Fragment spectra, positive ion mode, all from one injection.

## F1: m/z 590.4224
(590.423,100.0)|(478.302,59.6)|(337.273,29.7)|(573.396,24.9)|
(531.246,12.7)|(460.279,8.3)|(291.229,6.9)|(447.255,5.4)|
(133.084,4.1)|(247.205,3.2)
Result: Tentative composition C31H60NO9+. A better scan would help confirm this. Confidence 0.84. Elutes at 84 s.
Assigned peaks: 247.205: C17H27O+ | 291.229: C19H31O2+ | 337.273: C21H37O3+ | 447.255: C22H39O9+ | 478.302: C23H44NO9+ | 573.396: C31H57O9+ loss of NH3 | 590.423: C31H60NO9+ (precursor)

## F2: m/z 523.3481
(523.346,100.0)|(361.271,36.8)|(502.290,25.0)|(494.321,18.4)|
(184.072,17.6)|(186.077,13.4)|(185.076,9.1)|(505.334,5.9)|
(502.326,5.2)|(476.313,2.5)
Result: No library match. Formula: undetermined. Mass differences fit H2O to 505.334. Elutes at 75 s.

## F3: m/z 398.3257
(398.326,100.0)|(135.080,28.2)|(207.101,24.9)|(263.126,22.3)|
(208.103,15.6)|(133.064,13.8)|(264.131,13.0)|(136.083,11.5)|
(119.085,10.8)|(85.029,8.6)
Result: Tentative composition C23H44NO4+. Confidence 0.57. Elutes at 70 s.
Assigned peaks: 85.029: C4H5O2+ | 119.085: C9H11+ | 133.064: C9H9O+ | 135.080: C9H11O+ | 207.101: C12H15O3+ | 398.326: C23H44NO4+ (precursor)

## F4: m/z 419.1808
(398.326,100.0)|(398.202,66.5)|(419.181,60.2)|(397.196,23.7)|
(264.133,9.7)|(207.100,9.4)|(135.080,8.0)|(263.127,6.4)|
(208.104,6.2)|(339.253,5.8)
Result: Tentative composition C24H28NaO5+. Some main peaks are unassigned, so the spectrum may be mixed. Elutes at 70 s.

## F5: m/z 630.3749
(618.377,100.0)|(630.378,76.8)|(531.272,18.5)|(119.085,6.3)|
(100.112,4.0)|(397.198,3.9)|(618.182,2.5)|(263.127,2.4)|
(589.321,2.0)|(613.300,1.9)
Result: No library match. Formula candidates: C32H57NO9P+ (score 0.11, explains 86%). Elutes at 130 s.

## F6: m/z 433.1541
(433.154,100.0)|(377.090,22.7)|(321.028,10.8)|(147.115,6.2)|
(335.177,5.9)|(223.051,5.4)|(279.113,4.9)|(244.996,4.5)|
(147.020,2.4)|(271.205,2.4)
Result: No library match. Formula: undetermined. Mass differences fit C4H8 to 377.090, H3PO4 to 335.177. Elutes at 128 s.

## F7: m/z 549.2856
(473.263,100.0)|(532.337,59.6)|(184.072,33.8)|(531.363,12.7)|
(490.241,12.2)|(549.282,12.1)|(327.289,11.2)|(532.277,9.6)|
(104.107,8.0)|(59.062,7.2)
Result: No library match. Formula: undetermined. Fragments with one fitting formula: 104.107 C5H14NO+, 59.062 C2H7N2+. Elutes at 119 s.

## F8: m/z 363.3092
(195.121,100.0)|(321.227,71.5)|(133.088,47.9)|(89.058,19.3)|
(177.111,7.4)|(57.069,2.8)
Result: C20H43O5+; most likely C20H42O5 as [M+H]+. No structure assigned. Elutes at 108 s.

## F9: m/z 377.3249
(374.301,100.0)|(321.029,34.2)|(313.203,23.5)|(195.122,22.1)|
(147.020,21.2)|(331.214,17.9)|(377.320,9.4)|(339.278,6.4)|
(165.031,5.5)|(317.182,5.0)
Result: C21H45O5+; most likely C21H44O5 as [M+H]+. No structure assigned. Elutes at 130 s.

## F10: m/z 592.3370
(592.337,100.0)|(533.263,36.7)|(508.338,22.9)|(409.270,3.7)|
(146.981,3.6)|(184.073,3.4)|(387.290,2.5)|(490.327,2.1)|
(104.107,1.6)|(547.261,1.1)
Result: Tentatively the lipid LPC 22:5 (C30H52NO7P, [M+Na]+). Confidence 0.62. Elutes at 91 s.
Assigned peaks: 104.107: C5H14NO+ | 146.981: C2H5NaO4P+ | 533.263: C27H43NaO7P+ loss of C3H9N | 592.337: C30H52NNaO7P+ (precursor)

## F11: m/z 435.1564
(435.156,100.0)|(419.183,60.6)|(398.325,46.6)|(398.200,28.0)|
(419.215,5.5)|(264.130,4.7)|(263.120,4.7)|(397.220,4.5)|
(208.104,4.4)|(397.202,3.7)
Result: Tentative composition C22H28O7P+. May be an in-source fragment. Some main peaks are unassigned, so the spectrum may be mixed. Elutes at 71 s.

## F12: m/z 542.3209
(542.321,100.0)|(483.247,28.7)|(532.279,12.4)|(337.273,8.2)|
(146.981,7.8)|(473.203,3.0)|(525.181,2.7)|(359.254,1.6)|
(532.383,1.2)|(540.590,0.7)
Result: C26H50NNaO7P+; most likely C26H50NO7P as [M+Na]+. No structure assigned. Confidence 0.92. Elutes at 71 s.
Assigned peaks: 146.981: C2H5NaO4P+ | 359.254: C21H36NaO3+ | 483.247: C23H41NaO7P+ loss of C3H9N | 542.321: C26H50NNaO7P+ (precursor)

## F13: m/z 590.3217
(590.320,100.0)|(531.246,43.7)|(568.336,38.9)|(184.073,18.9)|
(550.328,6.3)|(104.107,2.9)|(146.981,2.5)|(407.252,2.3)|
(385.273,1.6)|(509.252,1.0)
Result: Tentatively the lipid LPC 22:6 (C30H50NO7P, [M+Na]+). Confidence 0.61. Elutes at 74 s.
Assigned peaks: 104.107: C5H14NO+ | 146.981: C2H5NaO4P+ | 531.246: C27H41NaO7P+ loss of C3H9N | 590.320: C30H50NNaO7P+ (precursor)

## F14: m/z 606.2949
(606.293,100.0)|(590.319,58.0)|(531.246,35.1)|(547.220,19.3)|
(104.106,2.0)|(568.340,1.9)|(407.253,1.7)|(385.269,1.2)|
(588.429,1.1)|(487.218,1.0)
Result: Tentative composition C30H50KNO7P+. This ion alone may not settle the call. Elutes at 74 s.

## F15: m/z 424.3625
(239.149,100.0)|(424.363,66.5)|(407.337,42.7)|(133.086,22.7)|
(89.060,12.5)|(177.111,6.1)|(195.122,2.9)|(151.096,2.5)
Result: Likely Laureth-5, CCCCCCCCCCCCOCCOCCOCCOCCOCCO or a close isomer (C22H46O6, [M+NH4]+). Confidence 0.78. Elutes at 105 s.
Assigned peaks: 239.149: C10H23O6+ | 407.337: C22H47O6+ loss of NH3 | 424.363: C22H50NO6+ (precursor)
Chance of each structure for C22H46O6 [M+NH4]+: Laureth-5, CCCCCCCCCCCCOCCOCCOCCOCCOCCO 0.78 | CCCCCCCCCCC(C)OCCOCCOCCOCCOCCO 0.04 | none of these 0.18

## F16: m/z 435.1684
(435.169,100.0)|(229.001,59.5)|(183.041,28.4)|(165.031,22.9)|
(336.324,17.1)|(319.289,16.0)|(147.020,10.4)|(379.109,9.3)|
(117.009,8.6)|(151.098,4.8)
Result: Tentative composition C24H29NaO4P+. May be an in-source fragment. Confidence 0.76. Elutes at 118 s.
Assigned peaks: 229.001: C10H7NaO3P+ | 379.109: C20H21NaO4P+ loss of C4H8 | 435.169: C24H29NaO4P+ (precursor)

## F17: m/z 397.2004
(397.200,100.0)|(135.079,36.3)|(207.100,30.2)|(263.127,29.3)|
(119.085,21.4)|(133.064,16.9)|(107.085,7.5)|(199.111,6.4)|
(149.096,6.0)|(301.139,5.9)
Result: Tentative composition C24H29O5+. Confidence 0.58. Elutes at 70 s.
Assigned peaks: 107.085: C8H11+ | 119.085: C9H11+ | 133.064: C9H9O+ | 135.079: C9H11O+ | 149.096: C10H13O+ | 199.111: C14H15O+ | 207.100: C12H15O3+ | 263.127: C15H19O4+ | 397.200: C24H29O5+ (precursor)
Chance of each structure for C24H30O6 [M+H-H2O]+: Dimethyldibenzylidene sorbitol, Cc1ccc(C2OC3COC(c4ccc(C)c(C)c4)OC3C(C(O)CO)O2)cc1C 0.10 | Cc1cc(C)cc(C2OC3COC(c4cc(C)cc(C)c4)OC3C(C(O)CO)O2)c1 0.03 | none of these 0.87

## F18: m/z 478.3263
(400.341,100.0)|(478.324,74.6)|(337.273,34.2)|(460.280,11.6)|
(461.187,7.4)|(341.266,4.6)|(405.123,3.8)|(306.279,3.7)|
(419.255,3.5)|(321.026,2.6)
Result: Tentative composition C24H49NO6P+. This ion alone may not settle the call. Elutes at 93 s.

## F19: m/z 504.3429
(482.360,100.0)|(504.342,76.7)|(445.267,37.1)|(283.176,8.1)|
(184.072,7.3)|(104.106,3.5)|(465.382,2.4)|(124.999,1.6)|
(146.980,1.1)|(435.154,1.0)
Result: Tentative composition C24H52NNaO6P+. Elutes at 118 s.

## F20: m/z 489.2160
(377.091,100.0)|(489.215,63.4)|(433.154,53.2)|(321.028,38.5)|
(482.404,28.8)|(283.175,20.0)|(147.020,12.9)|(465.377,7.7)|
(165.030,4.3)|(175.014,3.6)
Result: Tentative composition C23H39O7P2+. This ion alone may not settle the call. Confidence 0.78. Elutes at 128 s.
Assigned peaks: 147.020: C5H8O3P+ | 165.030: C5H10O4P+ | 321.028: C11H15O7P2+ | 377.091: C15H23O7P2+ | 433.154: C19H31O7P2+ loss of C4H8 | 489.215: C23H39O7P2+ (precursor)

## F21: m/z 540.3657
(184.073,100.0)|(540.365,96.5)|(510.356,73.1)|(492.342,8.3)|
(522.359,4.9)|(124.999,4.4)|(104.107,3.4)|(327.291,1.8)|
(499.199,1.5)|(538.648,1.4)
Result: Tentatively the lipid LPC 18:0;O (C26H54NO8P, [M+H]+). Confidence 0.85. Elutes at 111 s.
Assigned peaks: 124.999: C2H6O4P+ | 184.073: C5H15NO4P+ | 492.342: C25H51NO6P+ loss of CH4O2 | 510.356: C25H53NO7P+ loss of CH2O | 522.359: C26H53NO7P+ loss of H2O | 540.365: C26H55NO8P+ (precursor)

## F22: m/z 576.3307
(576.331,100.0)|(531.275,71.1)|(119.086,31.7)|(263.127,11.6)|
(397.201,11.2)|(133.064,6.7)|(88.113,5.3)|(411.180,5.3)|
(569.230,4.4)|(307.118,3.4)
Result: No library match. Formula candidates: C28H51NO9P+ (score 0.19, explains 92%); C35H46NO6+ (score 0.09, explains 92%). Mass differences fit C2H7N to 531.275. Fragments with one fitting formula: 119.086 C9H11+, 88.113 C5H14N+. Elutes at 127 s.

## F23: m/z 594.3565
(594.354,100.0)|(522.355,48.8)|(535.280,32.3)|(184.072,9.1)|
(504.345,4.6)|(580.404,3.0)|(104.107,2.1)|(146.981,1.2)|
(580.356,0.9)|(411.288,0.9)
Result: Tentatively the lipid LPC 22:4 (C30H54NO7P, [M+Na]+). This ion alone may not settle the call. Confidence 0.57. Elutes at 111 s.
Assigned peaks: 104.107: C5H14NO+ | 535.280: C27H45NaO7P+ loss of C3H9N | 594.354: C30H54NNaO7P+ (precursor)

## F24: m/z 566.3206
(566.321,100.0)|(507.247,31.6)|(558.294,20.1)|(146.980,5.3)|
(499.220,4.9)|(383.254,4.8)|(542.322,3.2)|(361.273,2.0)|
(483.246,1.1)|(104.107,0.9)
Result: C28H50NNaO7P+; most likely C28H50NO7P as [M+Na]+. No structure assigned. Class: Glycerophospholipids. Confidence 0.98. Elutes at 71 s.
Assigned peaks: 146.980: C2H5NaO4P+ | 507.247: C25H41NaO7P+ loss of C3H9N | 566.321: C28H50NNaO7P+ (precursor)

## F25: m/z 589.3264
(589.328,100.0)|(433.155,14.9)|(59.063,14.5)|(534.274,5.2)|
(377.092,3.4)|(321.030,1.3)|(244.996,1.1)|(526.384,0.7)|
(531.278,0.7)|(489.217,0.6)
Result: Tentative composition C35H45N2O6+. This ion alone may not settle the call. Confidence 0.86. Elutes at 129 s.

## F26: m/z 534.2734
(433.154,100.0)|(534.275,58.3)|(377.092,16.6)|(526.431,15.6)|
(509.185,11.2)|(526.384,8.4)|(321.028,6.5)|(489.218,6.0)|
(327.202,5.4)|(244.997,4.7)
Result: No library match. Formula candidates: C29H41KN3O4+ (score 0.62, explains 67%). The first would be C29H41N3O4 as [M+K]+. Assuming C29H41KN3O4+: peaks explained: 489.218 C27H34KN2O4+, 433.154 C23H26KN2O4+, 377.092 C19H18KN2O4+, 327.202 C15H32KN2O3+, 321.028 C15H10KN2O4+, 244.997 C9H6KN2O4+. Elutes at 129 s.

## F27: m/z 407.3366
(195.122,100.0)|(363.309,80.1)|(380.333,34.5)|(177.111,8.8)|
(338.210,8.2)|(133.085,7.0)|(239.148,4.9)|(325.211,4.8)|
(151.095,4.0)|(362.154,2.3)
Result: Tentatively Laureth-5, CCCCCCCCCCCCOCCOCCOCCOCCOCCO or a related isomer (C22H46O6, [M+H]+). Confidence 0.51. Elutes at 108 s.
Assigned peaks: 151.095: C6H15O4+ | 195.122: C8H19O5+ | 239.148: C10H23O6+ | 363.309: C20H43O5+ loss of C2H4O
Chance of each structure for C22H46O6 [M+H]+: Laureth-5, CCCCCCCCCCCCOCCOCCOCCOCCOCCO 0.51 | none of these 0.49

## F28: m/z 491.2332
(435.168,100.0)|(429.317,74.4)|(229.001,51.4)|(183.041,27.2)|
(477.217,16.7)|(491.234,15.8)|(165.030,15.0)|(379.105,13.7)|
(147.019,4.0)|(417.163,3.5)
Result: Tentative composition C23H41O7P2+. Confidence 0.59. Elutes at 108 s.
Assigned peaks: 147.019: C5H8O3P+ | 165.030: C5H10O4P+ | 229.001: C5H11O6P2+ | 379.105: C15H25O7P2+ | 435.168: C19H33O7P2+ loss of C4H8 | 477.217: C22H39O7P2+ loss of CH2 | 491.234: C23H41O7P2+ (precursor)

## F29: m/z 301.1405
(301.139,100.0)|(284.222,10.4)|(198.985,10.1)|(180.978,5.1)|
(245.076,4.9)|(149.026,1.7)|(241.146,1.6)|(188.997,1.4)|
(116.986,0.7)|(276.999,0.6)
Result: Tentative composition C16H22NaO4+. Elutes at 70 s.

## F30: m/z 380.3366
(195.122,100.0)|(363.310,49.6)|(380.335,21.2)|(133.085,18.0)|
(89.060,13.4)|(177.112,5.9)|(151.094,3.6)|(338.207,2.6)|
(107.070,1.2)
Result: Likely 3,6,9,12-Tetraoxatetracosan-1-ol, CCCCCCCCCCCCOCCOCCOCCOCCO or a close isomer (C20H42O5, [M+NH4]+). Confidence 0.79. Elutes at 108 s.
Assigned peaks: 195.122: C8H19O5+ | 363.310: C20H43O5+ loss of NH3 | 380.335: C20H46NO5+ (precursor)
Chance of each structure for C20H42O5 [M+NH4]+: 3,6,9,12-Tetraoxatetracosan-1-ol, CCCCCCCCCCCCOCCOCCOCCOCCO 0.79 | 2-[2-[2-[2-(3-methylundecoxy)ethoxy]ethoxy]ethoxy]ethanol, CCCCCCCCC(C)CCOCCOCCOCCOCCO 0.04 | none of these 0.17

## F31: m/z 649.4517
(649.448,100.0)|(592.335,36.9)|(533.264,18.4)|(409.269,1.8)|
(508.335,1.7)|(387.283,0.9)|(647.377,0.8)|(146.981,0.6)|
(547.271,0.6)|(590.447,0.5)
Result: Tentative composition C32H66NaO11+. This ion alone may not settle the call. Elutes at 91 s.

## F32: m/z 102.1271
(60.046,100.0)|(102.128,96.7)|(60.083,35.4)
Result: Tentative composition C6H16N+. Some main peaks are unassigned, so the spectrum may be mixed. Elutes at 70 s.

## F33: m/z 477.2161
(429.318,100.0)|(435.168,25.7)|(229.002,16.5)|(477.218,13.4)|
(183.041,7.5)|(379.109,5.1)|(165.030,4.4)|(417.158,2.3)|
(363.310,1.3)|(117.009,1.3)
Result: Tentative composition C22H39O7P2+. A better scan would help confirm this. Some main peaks are unassigned, so the spectrum may be mixed. Elutes at 108 s.

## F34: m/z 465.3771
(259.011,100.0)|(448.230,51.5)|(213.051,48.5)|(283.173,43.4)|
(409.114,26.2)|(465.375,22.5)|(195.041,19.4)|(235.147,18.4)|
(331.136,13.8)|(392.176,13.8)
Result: Tentative composition C25H53O7+. This ion alone may not settle the call. Some main peaks are unassigned, so the spectrum may be mixed. Elutes at 123 s.

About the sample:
Sample origin: Mus musculus
Preparation in this study: Plasma from 10-month-old offspring analysed by untargeted QTOF LC-MS; pooled plasma, experiment pool and lipid standard runs included.
Material: plasma
Time: 10 months
Treatment: maternal Mediterranean diet plus BPA
Project: Metabolomics Workbench ST000670 - GNPS - Exposure to high fat diets and bisphenol
Repository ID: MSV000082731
